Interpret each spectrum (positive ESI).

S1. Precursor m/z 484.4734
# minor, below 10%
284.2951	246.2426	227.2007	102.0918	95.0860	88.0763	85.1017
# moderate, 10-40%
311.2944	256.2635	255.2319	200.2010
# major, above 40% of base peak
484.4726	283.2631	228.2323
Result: Best ion formula, uncertain: C30H62NO3+. RT 6.8 min.
Peak assignments: 484.4726 = C30H62NO3+ precursor; 311.2944 = C20H39O2+; 283.2631 = C18H35O2+; 256.2635 = C16H34NO+; 255.2319 = C16H31O2+; 246.2426 = C14H32NO2+; 228.2323 = C14H30NO+; 200.2010 = C12H26NO+; 102.0918 = C5H12NO+; 88.0763 = C4H10NO+

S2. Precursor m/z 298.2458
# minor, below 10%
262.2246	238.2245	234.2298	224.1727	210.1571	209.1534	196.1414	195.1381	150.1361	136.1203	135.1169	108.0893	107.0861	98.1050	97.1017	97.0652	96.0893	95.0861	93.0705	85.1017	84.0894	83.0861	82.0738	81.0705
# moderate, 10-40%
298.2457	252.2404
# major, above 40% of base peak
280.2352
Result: The ion is C18H33O3+. The selected precursor is its M+1 isotope peak. RT 7.0 min.

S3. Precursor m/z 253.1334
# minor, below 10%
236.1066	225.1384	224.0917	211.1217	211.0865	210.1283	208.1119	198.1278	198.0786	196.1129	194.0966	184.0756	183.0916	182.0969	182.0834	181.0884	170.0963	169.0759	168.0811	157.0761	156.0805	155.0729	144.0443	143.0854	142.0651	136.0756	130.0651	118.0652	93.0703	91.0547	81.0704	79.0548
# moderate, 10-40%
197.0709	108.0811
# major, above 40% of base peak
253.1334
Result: Probably not a sample metabolite as such: calcium adduct ion, CaC10H21N4O+. RT 6.6 min.

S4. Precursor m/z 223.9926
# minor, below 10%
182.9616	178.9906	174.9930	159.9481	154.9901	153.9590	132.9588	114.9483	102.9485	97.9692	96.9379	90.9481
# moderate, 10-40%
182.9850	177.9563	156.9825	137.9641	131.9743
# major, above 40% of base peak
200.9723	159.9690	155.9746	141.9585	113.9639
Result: Likely inorganic or metal-containing ion. RT 9.1 min.

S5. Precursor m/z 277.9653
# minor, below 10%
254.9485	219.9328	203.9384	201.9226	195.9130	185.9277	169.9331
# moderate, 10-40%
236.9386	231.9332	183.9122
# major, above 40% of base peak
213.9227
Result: Likely inorganic or metal-containing ion. RT 9.5 min.

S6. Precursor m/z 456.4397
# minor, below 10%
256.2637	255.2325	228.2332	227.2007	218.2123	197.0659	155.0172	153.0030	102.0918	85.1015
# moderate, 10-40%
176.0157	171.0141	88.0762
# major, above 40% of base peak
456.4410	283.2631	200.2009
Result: By mass alone: 102.0918 C5H12NO+, 88.0762 C4H10NO+. RT 6.7 min.

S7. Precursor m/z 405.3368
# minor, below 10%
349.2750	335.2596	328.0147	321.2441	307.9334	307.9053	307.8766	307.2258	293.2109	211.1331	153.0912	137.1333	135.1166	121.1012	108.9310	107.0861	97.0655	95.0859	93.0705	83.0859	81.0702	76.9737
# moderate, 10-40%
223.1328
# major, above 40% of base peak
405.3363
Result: Best ion formula, uncertain: C26H45O3+. RT 7.8 min.
Peak assignments: 405.3363 = C26H45O3+ precursor; 349.2750 = C22H37O3+ (C4H8 lost); 335.2596 = C21H35O3+ (C5H10 lost); 321.2441 = C20H33O3+ (C6H12 lost); 293.2109 = C18H29O3+; 223.1328 = C13H19O3+; 211.1331 = C12H19O3+; 153.0912 = C9H13O2+; 137.1333 = C10H17+; 135.1166 = C10H15+; 121.1012 = C9H13+; 107.0861 = C8H11+; 97.0655 = C6H9O+; 95.0859 = C7H11+; 93.0705 = C7H9+; 83.0859 = C6H11+; 81.0702 = C6H9+

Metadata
Organism: Pseudomonas sp.
Mass spectrometer: Q-Exactive
Strain: SBMP6
Data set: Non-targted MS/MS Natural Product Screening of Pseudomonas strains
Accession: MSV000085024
